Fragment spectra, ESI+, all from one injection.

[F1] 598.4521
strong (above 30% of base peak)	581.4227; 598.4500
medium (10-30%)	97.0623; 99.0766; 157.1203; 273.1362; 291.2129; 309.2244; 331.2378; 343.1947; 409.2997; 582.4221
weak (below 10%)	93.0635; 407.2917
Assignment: Neutral losses: NH3 to 581.4227. Observed at 1435 s.

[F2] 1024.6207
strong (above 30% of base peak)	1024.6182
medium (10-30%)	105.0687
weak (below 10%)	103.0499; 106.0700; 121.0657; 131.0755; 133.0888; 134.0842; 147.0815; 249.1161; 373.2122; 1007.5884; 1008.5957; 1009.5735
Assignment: Neutral losses: NH3 to 1007.5884. By mass alone: 105.0687 C8H9+. Observed at 1403 s.

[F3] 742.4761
strong (above 30% of base peak)	383.3279 [C27H43O+]
medium (10-30%)	365.3174 [C27H41+]; 384.3310
weak (below 10%)	99.0769; 366.3181; 385.3320; 401.3358
Assignment: Likely formula C39H64O12 ([M+NH4]+, ion C39H68NO12+). Likely class: Steroids and steroid derivatives. Observed at 1380 s.
Possible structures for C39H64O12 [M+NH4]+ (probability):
- 1-Hydroxyvitamin D3 cellobioside, C=C1C(=CC=C2CCCC3(C)C2CCC3C(C)CCCC(C)C)CC(OC2OC(CO)C(OC3OC(CO)C(O)C(O)C3O)C(O)C2O)CC1O (0.24)
- not listed (0.76)

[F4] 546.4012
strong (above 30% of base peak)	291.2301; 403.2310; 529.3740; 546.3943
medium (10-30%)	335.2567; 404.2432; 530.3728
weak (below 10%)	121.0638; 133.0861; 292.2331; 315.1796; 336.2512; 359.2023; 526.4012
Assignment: Best ion formula, uncertain: C29H56NO8+. This spectrum alone may not be enough to confirm it. Observed at 1515 s.

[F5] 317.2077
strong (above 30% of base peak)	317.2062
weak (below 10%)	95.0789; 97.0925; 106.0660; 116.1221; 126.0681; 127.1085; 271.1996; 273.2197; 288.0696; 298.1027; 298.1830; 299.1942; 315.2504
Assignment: Neutral losses: H2O to 299.1942, CH2O2 to 271.1996. Observed at 1350 s.

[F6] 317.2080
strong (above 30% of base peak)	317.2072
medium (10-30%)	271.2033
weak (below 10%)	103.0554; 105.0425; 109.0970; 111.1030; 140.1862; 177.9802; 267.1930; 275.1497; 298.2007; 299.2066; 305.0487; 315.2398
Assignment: Best ion formula, uncertain: C18H30NaO3+. This spectrum alone may not be enough to confirm it. Observed at 1353 s.

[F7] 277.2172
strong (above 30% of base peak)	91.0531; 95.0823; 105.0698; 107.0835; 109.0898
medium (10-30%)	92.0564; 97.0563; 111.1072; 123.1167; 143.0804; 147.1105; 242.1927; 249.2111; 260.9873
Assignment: By mass alone: 123.1167 C9H15+, 105.0698 C8H9+. Observed at 1298 s.

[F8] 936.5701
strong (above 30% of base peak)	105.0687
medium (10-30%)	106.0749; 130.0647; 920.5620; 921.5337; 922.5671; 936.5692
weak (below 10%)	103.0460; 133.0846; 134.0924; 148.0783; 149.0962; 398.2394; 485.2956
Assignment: By mass alone: 149.0962 C10H13O+, 130.0647 C9H8N+, 105.0687 C8H9+. Observed at 1410 s.

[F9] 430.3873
strong (above 30% of base peak)	311.2918 [C20H39O2+]; 430.3851 [precursor]
medium (10-30%)	312.2963
weak (below 10%)	115.0727; 313.2963; 411.3242
Assignment: Tentatively bis(2-hydroxyethyl)-methyl-(2-octadecanoyloxyethyl)azanium, CCCCCCCCCCCCCCCCCC(=O)OCC[N+](C)(CCO)CCO or a related isomer (C25H52NO4, [M]+). Observed at 1354 s.
Possible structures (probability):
- bis(2-hydroxyethyl)-methyl-(2-octadecanoyloxyethyl)azanium, CCCCCCCCCCCCCCCCCC(=O)OCC[N+](C)(CCO)CCO as [M]+ (0.62)
- 2-(2-prop-2-enoxyethoxy)ethyl octadecanoate, C=CCOCCOCCOC(=O)CCCCCCCCCCCCCCCCC as [M+NH4]+ (0.04)
- 2-[2-[2-(methylamino)ethoxy]ethoxy]ethyl octadecanoate, CCCCCCCCCCCCCCCCCC(=O)OCCOCCOCCNC as [M+H]+ (0.03)
- not listed (0.31)

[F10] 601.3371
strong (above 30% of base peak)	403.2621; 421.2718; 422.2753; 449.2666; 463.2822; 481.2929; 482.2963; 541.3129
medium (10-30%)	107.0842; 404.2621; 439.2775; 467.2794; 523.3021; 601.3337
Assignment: Neutral losses: C2H4O2 to 541.3129, C6H12O6 to 421.2718. Observed at 1368 s.

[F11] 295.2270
strong (above 30% of base peak)	277.2147 [C18H29O2+ (loss of H2O)]
medium (10-30%)	105.0659; 259.2051 [C18H27O+ (loss of 2 H2O)]; 278.2166
weak (below 10%)	91.0492; 93.0674; 95.0819; 107.0814; 109.0748; 121.0943; 123.0993; 249.2167; 260.2073; 279.2251
Assignment: Composition C18H31O3+; not identified further. Observed at 1300 s.

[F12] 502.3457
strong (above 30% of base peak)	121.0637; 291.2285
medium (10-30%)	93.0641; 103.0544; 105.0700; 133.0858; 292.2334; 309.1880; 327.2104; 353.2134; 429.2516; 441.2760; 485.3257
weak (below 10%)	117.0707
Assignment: By mass alone: 133.0858 C6H13O3+, 105.0700 C8H9+, 103.0544 C8H7+. Often a marker: 133.0858 (polyethylene glycol unit); isomers are possible. Observed at 1485 s.

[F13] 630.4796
strong (above 30% of base peak)	613.4498 [C31H65O11+ (loss of NH3)]; 630.4765 [precursor]
medium (10-30%)	287.2541; 459.2765 [C20H43O11+]; 614.4522; 617.4213
weak (below 10%)	133.0858 [C6H13O3+]; 291.2290 [C19H31O2+]; 309.1890 [C14H29O7+]; 353.2219; 460.2780; 491.2855; 569.4269; 615.4480
Assignment: Tentatively CCCCCCCCCCCOCCOCCOCCOCCOCCOCCOCCOCCOCCOCCO or a related isomer (C31H64O11, [M+NH4]+). Likely class: Organooxygen compounds. Observed at 1506 s.
Possible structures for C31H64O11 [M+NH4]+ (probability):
- CCCCCCCCCCCOCCOCCOCCOCCOCCOCCOCCOCCOCCOCCO (0.50)
- not listed (0.50)

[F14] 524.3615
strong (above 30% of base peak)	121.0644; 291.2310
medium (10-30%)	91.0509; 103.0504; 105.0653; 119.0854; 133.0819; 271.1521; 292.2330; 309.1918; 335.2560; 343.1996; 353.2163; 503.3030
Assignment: By mass alone: 121.0644 C8H9O+, 119.0854 C9H11+, 105.0653 C3H9N2O2+. Observed at 1482 s.

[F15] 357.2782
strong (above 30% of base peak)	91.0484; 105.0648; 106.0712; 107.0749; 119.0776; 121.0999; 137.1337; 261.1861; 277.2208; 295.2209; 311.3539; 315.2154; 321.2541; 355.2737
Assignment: Neutral losses: 2 H2O to 321.2541. By mass alone: 121.0999 C9H13+, 105.0648 C3H9N2O2+. Observed at 1458 s.

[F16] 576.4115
strong (above 30% of base peak)	447.2557 [C22H39O9+]; 559.3829 [C30H55O9+ (loss of NH3)]; 560.3828; 576.4089 [precursor]
medium (10-30%)	277.2143 [C18H29O2+]; 321.2397
weak (below 10%)	121.0595; 133.0903; 278.2195; 303.2312 [C20H31O2+]; 403.2208; 448.2698; 515.3585; 561.3945
Assignment: Tentatively Anapoe-X-114, CC(C)(C)CC(C)(C)c1ccc(OCCOCCOCCOCCOCCOCCOCCOCCO)cc1 (C30H54O9, [M+NH4]+). Observed at 1426 s.
Possible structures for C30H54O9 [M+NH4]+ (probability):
- Anapoe-X-114, CC(C)(C)CC(C)(C)c1ccc(OCCOCCOCCOCCOCCOCCOCCOCCO)cc1 (0.61)
- not listed (0.39)

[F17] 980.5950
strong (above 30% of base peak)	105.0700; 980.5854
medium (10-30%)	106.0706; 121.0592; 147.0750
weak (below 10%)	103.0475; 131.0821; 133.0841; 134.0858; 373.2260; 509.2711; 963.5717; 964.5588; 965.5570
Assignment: By mass alone: 147.0750 C5H11N2O3+, 105.0700 C8H9+. Observed at 1404 s.

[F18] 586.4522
strong (above 30% of base peak)	569.4252 [C29H61O10+ (loss of NH3)]; 570.4260; 586.4480 [precursor]
medium (10-30%)	287.2552 [C17H35O3+]; 415.2505 [C18H39O10+]; 447.2559; 573.3933
weak (below 10%)	133.0847 [C6H13O3+]; 309.1877 [C14H29O7+]; 353.2134; 371.2272 [C16H35O9+]; 481.3720 [C25H53O8+]; 525.4026; 571.4309
Assignment: Likely formula C29H60O10 ([M+NH4]+, ion C29H64NO10+). Likely class: Organooxygen compounds. Observed at 1512 s.
Possible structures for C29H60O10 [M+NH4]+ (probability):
- CCCCCCCCCCCOCCOCCOCCOCCOCCOCCOCCOCCOCCO (0.49)
- not listed (0.51)

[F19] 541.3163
strong (above 30% of base peak)	365.2086 [C22H30NaO3+]; 421.2702; 422.2764; 481.2861; 541.3112 [precursor]
medium (10-30%)	107.0849 [C8H11+]; 121.1004 [C9H13+]; 323.1956 [C20H28NaO2+]; 366.2142; 403.2598; 455.3011; 463.2764; 482.3064; 523.3914
Assignment: Likely formula C30H46O7 ([M+Na]+, ion C30H46NaO7+). This scan alone may not settle the call. Observed at 1339 s.
Possible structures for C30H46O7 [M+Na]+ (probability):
- COC(=O)CCC(C)C1CCC2C3C(OC(C)=O)CC4CC(=O)C(C)CC4(C)C3CC(OC(C)=O)C12C (0.31)
- not listed (0.69)

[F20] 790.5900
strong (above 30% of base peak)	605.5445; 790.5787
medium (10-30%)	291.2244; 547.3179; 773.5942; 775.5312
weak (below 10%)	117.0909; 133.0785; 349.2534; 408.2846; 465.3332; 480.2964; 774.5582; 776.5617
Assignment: By mass alone: 117.0909 C6H13O2+. Observed at 1369 s.

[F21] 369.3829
strong (above 30% of base peak)	324.3244 [C21H42NO+ (loss of C2H7N)]; 369.3818 [precursor]
medium (10-30%)	325.3275
weak (below 10%)	367.2393
Assignment: Likely Stearamidopropyl dimethylamine, CCCCCCCCCCCCCCCCCC(=O)NCCCN(C)C or a close isomer (C23H48N2O, [M+H]+). Likely class: Fatty Acyls. Observed at 1313 s.
Possible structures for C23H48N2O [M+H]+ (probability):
- Stearamidopropyl dimethylamine, CCCCCCCCCCCCCCCCCC(=O)NCCCN(C)C (0.80)
- not listed (0.20)

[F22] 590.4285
strong (above 30% of base peak)	291.2302 [C19H31O2+]; 447.2574 [C22H39O9+]; 573.3976 [C31H57O9+ (loss of NH3)]; 574.4011; 590.4240 [precursor]
medium (10-30%)	121.0632 [C8H9O+]; 133.0845; 335.2556
weak (below 10%)	292.2338; 359.2040 [C18H31O7+]; 403.2283; 448.2604; 529.3694 [C29H53O8+ (loss of C2H7NO)]; 575.4042
Assignment: Best ion formula, uncertain: C31H60NO9+. Observed at 1540 s.
Possible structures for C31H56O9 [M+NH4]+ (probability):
- CCCCCCCCCc1ccc(OCCOCCOCCOCCOCCOCCOCCOCCO)cc1 (0.13)
- CCCCCCC(C)(C)c1ccc(OCCOCCOCCOCCOCCOCCOCCOCCO)cc1 (0.07)
- not listed (0.80)

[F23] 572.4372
strong (above 30% of base peak)	555.4070 [C28H59O10+ (loss of NH3)]; 556.4092; 572.4322 [precursor]
medium (10-30%)	133.0840; 273.2397 [C16H33O3+]; 415.2504 [C18H39O10+]
weak (below 10%)	105.0677; 309.1911; 327.2007; 371.2295; 416.2553; 467.3523; 511.3762; 557.4081
Assignment: Best ion formula, uncertain: C28H62NO10+. This spectrum alone may not be enough to confirm it. Observed at 1404 s.
Possible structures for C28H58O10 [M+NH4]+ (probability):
- CCCCCCCCCCOCCOCCOCCOCCOCCOCCOCCOCCOCCO (0.26)
- not listed (0.74)

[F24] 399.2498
strong (above 30% of base peak)	98.9805; 299.1595 [C12H28O6P+]
medium (10-30%)	300.1629; 399.2485 [precursor]
weak (below 10%)	101.0915; 125.0032; 143.0112; 301.1625; 397.3996
Assignment: Tentatively Tri(butoxyethyl)phosphate, CCCCOCCOP(=O)(OCCOCCCC)OCCOCCCC or a related isomer (C18H39O7P, [M+H]+). Likely class: Organic phosphoric acids and derivatives. Observed at 1455 s.
Possible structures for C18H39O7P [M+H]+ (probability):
- Tri(butoxyethyl)phosphate, CCCCOCCOP(=O)(OCCOCCCC)OCCOCCCC (0.53)
- tris[1-(2-methylpropoxy)ethyl] phosphate, CC(C)COC(C)OP(=O)(OC(C)OCC(C)C)OC(C)OCC(C)C (0.08)
- not listed (0.39)

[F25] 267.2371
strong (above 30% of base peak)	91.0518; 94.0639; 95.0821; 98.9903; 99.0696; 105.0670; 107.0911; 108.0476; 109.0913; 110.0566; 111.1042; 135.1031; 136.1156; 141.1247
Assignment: No confident match or formula. Observed at 1519 s.

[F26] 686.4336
strong (above 30% of base peak)	327.2879 [C20H39O3+]; 345.2983 [C20H41O4+]
medium (10-30%)	328.2916; 346.3015
weak (below 10%)	95.0814; 109.1001 [C8H13+]; 123.1140; 127.0363; 145.0502; 163.0591; 325.1102 [C12H21O10+]; 347.3026
Assignment: Best ion formula, uncertain: C32H64NO14+. Observed at 1440 s.

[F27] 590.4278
strong (above 30% of base peak)	447.2549 [C22H39O9+]; 573.3978 [C31H57O9+ (loss of NH3)]; 574.3997; 590.4223 [precursor]
medium (10-30%)	291.2309 [C19H31O2+]; 335.2585
weak (below 10%)	121.0657; 133.0872; 292.2356; 336.2615; 403.2372; 448.2636; 529.3711; 575.3947
Assignment: Best ion formula, uncertain: C31H60NO9+. Observed at 1521 s.
Possible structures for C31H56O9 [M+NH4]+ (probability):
- CCCCCCCCCc1ccc(OCCOCCOCCOCCOCCOCCOCCOCCO)cc1 (0.13)
- CCCCCCC(C)(C)c1ccc(OCCOCCOCCOCCOCCOCCOCCOCCO)cc1 (0.07)
- not listed (0.80)

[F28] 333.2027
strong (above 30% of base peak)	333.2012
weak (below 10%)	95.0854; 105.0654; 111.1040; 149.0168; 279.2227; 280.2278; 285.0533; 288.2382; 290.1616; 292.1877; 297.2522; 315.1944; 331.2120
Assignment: By mass alone: 105.0654 C3H9N2O2+, 95.0854 C7H11+. Observed at 1332 s.

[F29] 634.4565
strong (above 30% of base peak)	617.4239 [C33H61O10+ (loss of NH3)]; 618.4278; 634.4514 [precursor]
medium (10-30%)	121.0631; 133.0848 [C6H13O3+]; 291.2307 [C19H31O2+]; 335.2560 [C21H35O3+]; 491.2834 [C24H43O10+]
weak (below 10%)	147.0812; 177.1132; 292.2320; 492.2859; 573.3973 [C31H57O9+ (loss of C2H7NO)]; 619.4286
Assignment: Tentatively Nonoxynol-9, CCCCCCCCCc1ccc(OCCOCCOCCOCCOCCOCCOCCOCCOCCO)cc1 (C33H60O10, [M+NH4]+). Observed at 1535 s.
Possible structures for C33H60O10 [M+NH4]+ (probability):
- Nonoxynol-9, CCCCCCCCCc1ccc(OCCOCCOCCOCCOCCOCCOCCOCCOCCO)cc1 (0.52)
- CCC(C)CCC(CC)c1ccc(OCCOCCOCCOCCOCCOCCOCCOCCOCCO)cc1 (0.08)
- CCC(C)CC(C)(CC)c1ccc(OCCOCCOCCOCCOCCOCCOCCOCCOCCO)cc1 (0.07)
- CCCCCCC(C)(C)c1ccc(OCCOCCOCCOCCOCCOCCOCCOCCOCCO)cc1 (0.03)
- not listed (0.30)

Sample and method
Sample origin: Microbacteriaceae
MS platform: micrOTOF-Q II
Extract: ethyl acetate
Material: bacterial culture extract
Method: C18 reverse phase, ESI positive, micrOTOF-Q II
Insecticidal activity class: C
Setting: marine, Antarctica
Medium: A1 liquid medium
Dataset: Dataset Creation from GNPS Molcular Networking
